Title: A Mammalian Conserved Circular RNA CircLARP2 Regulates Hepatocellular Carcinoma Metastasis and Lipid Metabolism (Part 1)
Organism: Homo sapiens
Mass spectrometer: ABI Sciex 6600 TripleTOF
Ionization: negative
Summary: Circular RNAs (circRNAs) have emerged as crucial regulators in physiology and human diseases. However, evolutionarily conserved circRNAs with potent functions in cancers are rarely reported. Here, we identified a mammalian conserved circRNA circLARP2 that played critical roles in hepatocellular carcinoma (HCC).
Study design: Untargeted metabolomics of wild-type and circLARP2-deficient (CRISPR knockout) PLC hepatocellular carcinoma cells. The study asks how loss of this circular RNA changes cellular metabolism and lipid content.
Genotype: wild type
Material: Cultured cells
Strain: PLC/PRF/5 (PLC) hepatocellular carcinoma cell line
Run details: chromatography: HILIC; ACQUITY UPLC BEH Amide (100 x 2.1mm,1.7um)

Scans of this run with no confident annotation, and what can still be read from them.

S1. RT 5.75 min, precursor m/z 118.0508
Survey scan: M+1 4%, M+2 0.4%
44.998=71 [CHO2- (loss of C3H7NO)] | 56.015=84 [C2H2NO- (loss of C2H6O2)] | 72.012=11 | 74.026=1000 [C2H4NO2- glycinate]
Annotation?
[M-H]- of C4H9NO3, probably threonine, CC(O)C(N)C(=O)O.
Chance of each structure for C4H9NO3 [M-H]-: threonine, CC(O)C(N)C(=O)O, p=73% | 1-amino-1,3-dihydroxybutan-2-one, CC(O)C(=O)C(N)O, p=5% | CC(O)C(O)C=NO (in silico), p=3% | none of these, p=19%

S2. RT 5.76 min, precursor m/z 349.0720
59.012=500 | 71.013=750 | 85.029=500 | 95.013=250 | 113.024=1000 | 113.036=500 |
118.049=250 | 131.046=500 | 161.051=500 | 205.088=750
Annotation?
By mass alone: 113.024 C5H5O3-, 71.013 C3H3O2-. Possible markers: 113.024 (hexuronic acid or hexose fragment). Formula: undetermined. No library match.

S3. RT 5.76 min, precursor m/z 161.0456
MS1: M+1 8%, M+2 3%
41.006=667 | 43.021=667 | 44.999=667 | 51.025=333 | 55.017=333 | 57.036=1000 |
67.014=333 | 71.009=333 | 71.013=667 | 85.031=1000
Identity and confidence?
C6H9O5-; most likely C6H10O5 as [M-H]-. No structure assigned. Much of the strong signal is not assigned to this ion.

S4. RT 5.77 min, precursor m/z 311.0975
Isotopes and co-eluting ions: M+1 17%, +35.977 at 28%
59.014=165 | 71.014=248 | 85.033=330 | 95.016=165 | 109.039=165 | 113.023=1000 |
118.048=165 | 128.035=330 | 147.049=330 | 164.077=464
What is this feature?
Ion formula C11H19O10-; adduct and structure open. This scan alone may not settle the call. Much of the strong signal is not assigned to this ion.

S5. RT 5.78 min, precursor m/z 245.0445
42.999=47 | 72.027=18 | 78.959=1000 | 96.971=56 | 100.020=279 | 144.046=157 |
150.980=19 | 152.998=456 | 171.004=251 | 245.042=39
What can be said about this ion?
Best ion formula, uncertain: C6H14O8P-. This scan alone may not settle the call. Much of the strong signal is not assigned to this ion.

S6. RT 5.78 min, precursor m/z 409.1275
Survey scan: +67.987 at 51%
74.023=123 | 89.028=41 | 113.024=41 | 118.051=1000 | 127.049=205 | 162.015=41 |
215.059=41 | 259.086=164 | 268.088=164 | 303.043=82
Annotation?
By mass alone: 118.051 C4H8NO3-, 74.023 C2H4NO2-. Formula: undetermined. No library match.

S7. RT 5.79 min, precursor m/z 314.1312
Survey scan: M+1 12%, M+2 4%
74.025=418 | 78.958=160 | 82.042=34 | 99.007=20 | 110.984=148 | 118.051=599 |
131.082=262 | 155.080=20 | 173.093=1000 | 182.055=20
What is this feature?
By mass alone: 131.082 C5H11N2O2-, 118.051 C4H8NO3-, 74.025 C2H4NO2-. Possible markers: 74.025 (glycinate). Formula: undetermined. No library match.

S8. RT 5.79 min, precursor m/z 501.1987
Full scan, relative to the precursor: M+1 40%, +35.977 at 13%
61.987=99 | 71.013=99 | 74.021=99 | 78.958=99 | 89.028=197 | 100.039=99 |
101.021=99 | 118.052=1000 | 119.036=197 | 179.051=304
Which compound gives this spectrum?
By mass alone: 71.013 C3H3O2-. Formula: undetermined. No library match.

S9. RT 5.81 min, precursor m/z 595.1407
78.962=27 | 107.032=27 | 134.047=396 [C5H4N5-] | 245.038=41 | 259.088=41 | 328.043=80 |
346.058=68 | 460.097=94 | 582.244=41 | 595.141=1000 [precursor]
What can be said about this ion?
C20H24N10O10P-; most likely C20H25N10O10P as [M-H]-. No structure assigned. Class: Purine nucleotides.
Chance of each structure for C20H25N10O10P [M-H]-: Nc1ncnc2c1ncn2C1OC(COP(=O)(O)OC2C(CO)OC(n3cnc4c(N)ncnc43)C2O)C(O)C1O, p=21% | Nc1ncnc2c1ncn2C1OC(COP(=O)(O)OC2C(O)C(CO)OC2n2cnc3c(N)ncnc32)C(O)C1O, p=17% | Nc1ncnc2c1ncn2C1OC(COP(=O)(O)OCC2OC(n3cnc4c(N)ncnc43)C(O)C2O)C(O)C1O, p=15% | none of these, p=47%

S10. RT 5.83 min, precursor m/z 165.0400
41.001=36 | 45.000=36 | 47.019=72 | 56.999=72 [C2HO2-] | 59.016=377 | 71.014=144 [C3H3O2- (loss of C2H6O4)] |
72.996=72 | 75.009=1000 [C2H3O3- (loss of C3H6O3)] | 87.012=72 | 99.011=108
Identity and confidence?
C5H9O6-; most likely C5H10O6 as [M-H]-. No structure assigned. This scan alone may not settle the call.
Chance of each structure for C5H10O6 [M-H]-: Xylonic acid, O=C(O)C(O)C(O)C(O)CO, p=22% | none of these, p=78%

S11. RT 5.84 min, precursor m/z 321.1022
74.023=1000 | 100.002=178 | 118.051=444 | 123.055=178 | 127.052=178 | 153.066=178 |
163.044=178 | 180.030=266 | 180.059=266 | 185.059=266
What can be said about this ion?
By mass alone: 118.051 C4H8NO3-, 74.023 C2H4NO2-. Possible markers: 74.023 (glycinate). Formula: undetermined. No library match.

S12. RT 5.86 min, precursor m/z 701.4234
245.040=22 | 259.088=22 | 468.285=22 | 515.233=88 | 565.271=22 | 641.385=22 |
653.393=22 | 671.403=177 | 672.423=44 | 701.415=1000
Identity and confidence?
Formula candidates: C45H54FN4O2- (score 0.41, explains 74%). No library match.

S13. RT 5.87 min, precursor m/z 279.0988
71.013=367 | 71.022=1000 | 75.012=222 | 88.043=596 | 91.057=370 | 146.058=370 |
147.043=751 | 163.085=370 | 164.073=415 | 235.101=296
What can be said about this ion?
By mass alone: 71.013 C3H3O2-. Formula: undetermined. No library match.

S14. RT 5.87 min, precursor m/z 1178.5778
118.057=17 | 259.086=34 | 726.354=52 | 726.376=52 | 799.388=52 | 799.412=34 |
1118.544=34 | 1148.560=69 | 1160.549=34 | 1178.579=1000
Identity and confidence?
Precursor loses CH2O to 1148.560. Formula: undetermined. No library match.

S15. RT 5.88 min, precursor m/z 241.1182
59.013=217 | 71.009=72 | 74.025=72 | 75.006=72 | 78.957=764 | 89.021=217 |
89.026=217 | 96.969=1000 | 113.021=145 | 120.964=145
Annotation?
By mass alone: 74.025 C2H4NO2-, 59.013 C2H3O2-. Formula: undetermined. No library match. The spectrum may be mixed.

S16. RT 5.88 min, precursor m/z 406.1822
59.014=336 [C2H3O2-] | 89.022=269 | 100.041=1000 [C4H6NO2-] | 101.022=202 | 101.032=134 | 119.036=269 [C4H7O4-] |
141.105=202 | 142.050=134 [C6H8NO3-] | 185.090=269 | 281.119=269
Identity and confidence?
C16H28N3O9-; most likely C16H29N3O9 as [M-H]-. No structure assigned. This scan alone may not settle the call.

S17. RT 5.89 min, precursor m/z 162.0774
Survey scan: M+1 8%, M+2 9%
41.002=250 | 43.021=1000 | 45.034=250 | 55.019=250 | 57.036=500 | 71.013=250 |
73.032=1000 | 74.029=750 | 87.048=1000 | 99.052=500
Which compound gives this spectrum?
C6H12NO4-; most likely C6H13NO4 as [M-H]-. No structure assigned. Much of the strong signal is not assigned to this ion.

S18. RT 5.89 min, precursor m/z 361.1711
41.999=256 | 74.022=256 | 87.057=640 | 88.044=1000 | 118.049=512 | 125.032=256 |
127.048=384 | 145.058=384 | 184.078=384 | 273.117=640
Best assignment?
By mass alone: 87.057 C3H7N2O-. Formula: undetermined. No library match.

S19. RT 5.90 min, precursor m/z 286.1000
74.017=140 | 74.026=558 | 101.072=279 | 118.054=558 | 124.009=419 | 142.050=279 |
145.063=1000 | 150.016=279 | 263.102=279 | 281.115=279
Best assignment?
By mass alone: 101.072 C4H9N2O-, 74.026 C2H4NO2-. Possible markers: 74.026 (glycinate). Formula: undetermined. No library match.

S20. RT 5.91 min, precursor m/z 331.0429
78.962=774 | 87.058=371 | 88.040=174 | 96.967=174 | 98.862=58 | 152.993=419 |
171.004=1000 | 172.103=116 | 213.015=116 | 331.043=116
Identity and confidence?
C9H16O11P-; most likely C9H17O11P as [M-H]-. No structure assigned. Much of the strong signal is not assigned to this ion.

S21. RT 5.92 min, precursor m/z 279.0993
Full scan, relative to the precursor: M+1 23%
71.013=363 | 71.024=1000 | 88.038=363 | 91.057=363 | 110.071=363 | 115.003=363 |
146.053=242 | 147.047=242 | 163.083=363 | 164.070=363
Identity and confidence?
By mass alone: 115.003 C4H3O4-, 71.013 C3H3O2-. Formula: undetermined. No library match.

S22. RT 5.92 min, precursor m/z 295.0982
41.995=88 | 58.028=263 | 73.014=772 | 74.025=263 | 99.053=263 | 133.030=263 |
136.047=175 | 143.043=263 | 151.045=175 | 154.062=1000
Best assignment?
By mass alone: 74.025 C2H4NO2-. Possible markers: 74.025 (glycinate). Formula: undetermined. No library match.

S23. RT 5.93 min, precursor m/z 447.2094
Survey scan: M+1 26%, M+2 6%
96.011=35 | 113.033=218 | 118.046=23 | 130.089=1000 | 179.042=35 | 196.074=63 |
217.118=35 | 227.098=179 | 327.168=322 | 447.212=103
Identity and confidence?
C18H31N4O9-; most likely C18H32N4O9 as [M-H]-. No structure assigned. Much of the strong signal is not assigned to this ion.

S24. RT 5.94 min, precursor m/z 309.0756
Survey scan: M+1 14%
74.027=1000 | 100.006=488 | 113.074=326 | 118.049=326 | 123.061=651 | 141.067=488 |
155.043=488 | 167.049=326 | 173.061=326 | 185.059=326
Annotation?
Formula: undetermined. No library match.

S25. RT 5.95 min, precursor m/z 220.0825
46.996=33 | 57.032=33 | 59.012=33 | 61.988=33 | 72.993=33 | 73.029=66 [C3H5O2-] |
74.025=1000 [C2H4NO2-] | 75.013=99 | 78.919=66 | 118.054=351
Best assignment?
C8H14NO6-; most likely C8H15NO6 as [M-H]-. No structure assigned.

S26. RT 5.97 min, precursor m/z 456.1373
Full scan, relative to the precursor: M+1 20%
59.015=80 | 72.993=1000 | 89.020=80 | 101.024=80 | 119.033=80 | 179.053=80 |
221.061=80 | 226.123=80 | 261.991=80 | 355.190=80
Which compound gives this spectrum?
By mass alone: 72.993 C2HO3-, 59.015 C2H3O2-. Formula: undetermined. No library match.

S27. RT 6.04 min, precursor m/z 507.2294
61.984=500 | 118.051=1000 [C4H8NO3-] | 119.033=500 | 124.011=500 | 164.037=500 | 203.023=500 |
281.105=500 | 286.124=500 [C8H20N3O8-] | 286.155=500 | 287.726=500
What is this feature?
Best ion formula, uncertain: C20H35N4O11-. Another ion of the same compound would help confirm this. The spectrum may be mixed.

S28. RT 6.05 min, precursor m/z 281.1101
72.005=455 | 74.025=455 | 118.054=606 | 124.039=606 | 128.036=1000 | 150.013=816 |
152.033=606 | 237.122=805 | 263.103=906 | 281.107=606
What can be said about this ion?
By mass alone: 74.025 C2H4NO2-. Possible markers: 74.025 (glycinate). Formula: undetermined. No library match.

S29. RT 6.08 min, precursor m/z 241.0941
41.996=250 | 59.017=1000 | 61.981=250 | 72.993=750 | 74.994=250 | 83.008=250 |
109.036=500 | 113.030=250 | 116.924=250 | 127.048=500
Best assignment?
Best ion formula, uncertain: C8H17O8-. This scan alone may not settle the call. Much of the strong signal is not assigned to this ion. The spectrum may be mixed.

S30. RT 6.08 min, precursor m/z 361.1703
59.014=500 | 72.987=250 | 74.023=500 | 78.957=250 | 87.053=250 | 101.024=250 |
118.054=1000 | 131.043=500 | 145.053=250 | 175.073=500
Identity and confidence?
By mass alone: 74.023 C2H4NO2-, 59.014 C2H3O2-. Possible markers: 74.023 (glycinate). Formula: undetermined. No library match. The spectrum may be mixed.
